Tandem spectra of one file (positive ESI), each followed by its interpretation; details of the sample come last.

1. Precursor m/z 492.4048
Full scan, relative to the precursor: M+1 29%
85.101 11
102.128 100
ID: Best ion formula, uncertain: C30H54NO4+. (p = 0.71). Elutes at 9.5 min. Collision energy 30.
Peak assignments: m/z 85.101 C6H13+; m/z 102.128 C6H16N+

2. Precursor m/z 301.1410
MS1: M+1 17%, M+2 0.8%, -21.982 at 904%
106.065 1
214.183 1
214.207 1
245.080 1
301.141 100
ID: Composition C16H22NaO4+; not identified further. Another ion of the same compound would help confirm this. Elutes at 9.6 min. Collision energy 30.

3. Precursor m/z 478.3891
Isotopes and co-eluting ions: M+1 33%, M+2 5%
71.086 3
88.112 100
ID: Best ion formula, uncertain: C29H52NO4+. (p = 0.81). Elutes at 9.6 min. Collision energy 30.
Peak assignments: m/z 88.112 C5H14N+

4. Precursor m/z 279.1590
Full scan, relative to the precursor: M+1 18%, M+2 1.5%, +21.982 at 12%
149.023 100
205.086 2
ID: [M+H]+ of C16H22O4; a weak lead is Dibutyl phthalate, CCCCOC(=O)c1ccccc1C(=O)OCCCC or something close to it. Class: Benzene and substituted derivatives. (p = 0.59). Elutes at 9.6 min. Collision energy 30.
Peak assignments: m/z 149.023 C8H5O3+
Chance of each structure for C16H22O4 [M+H]+: Dibutyl phthalate, CCCCOC(=O)c1ccccc1C(=O)OCCCC: 0.44; Diisobutyl phthalate, CC(C)COC(=O)c1ccccc1C(=O)OCC(C)C: 0.07; Octyl hydrogen phthalate, CCCCCCCCOC(=O)c1ccccc1C(=O)O: 0.05; something else: 0.44

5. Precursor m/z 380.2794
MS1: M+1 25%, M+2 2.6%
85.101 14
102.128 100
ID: Best ion formula, uncertain: C22H38NO4+. (p = 0.82). Elutes at 9.6 min. Collision energy 30.
Peak assignments: m/z 85.101 C6H13+; m/z 102.128 C6H16N+

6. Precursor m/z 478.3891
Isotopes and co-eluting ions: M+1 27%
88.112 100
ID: Best ion formula, uncertain: C29H52NO4+. Class: Steroids and steroid derivatives. (p = 0.81). Elutes at 9.7 min. Collision energy 30.
Peak assignments: m/z 88.112 C5H14N+

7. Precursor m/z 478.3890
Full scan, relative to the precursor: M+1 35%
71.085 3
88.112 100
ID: Best ion formula, uncertain: C29H52NO4+. (p = 0.81). Elutes at 9.7 min. Collision energy 30.
Peak assignments: m/z 88.112 C5H14N+

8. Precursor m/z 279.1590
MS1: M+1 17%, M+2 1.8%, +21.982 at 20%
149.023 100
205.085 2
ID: [M+H]+ of C16H22O4; a weak lead is Dibutyl phthalate, CCCCOC(=O)c1ccccc1C(=O)OCCCC or something close to it. (p = 0.62). Elutes at 9.8 min. Collision energy 30.
Peak assignments: m/z 149.023 C8H5O3+
Chance of each structure for C16H22O4 [M+H]+: Dibutyl phthalate, CCCCOC(=O)c1ccccc1C(=O)OCCCC: 0.44; Diisobutyl phthalate, CC(C)COC(=O)c1ccccc1C(=O)OCC(C)C: 0.06; Octyl hydrogen phthalate, CCCCCCCCOC(=O)c1ccccc1C(=O)O: 0.05; something else: 0.45

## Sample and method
Sample origin: Homo sapiens
Acquired on: Thermo Q Exactive HF hybrid Orbitrap
Genotype: HADHA mutant
Treatment: fatty acid supplementation
Material: iPSC-derived cardiomyocytes
Mass range: lowmz
Method: reversed phase C18, positive mode
Time: 6 days
Data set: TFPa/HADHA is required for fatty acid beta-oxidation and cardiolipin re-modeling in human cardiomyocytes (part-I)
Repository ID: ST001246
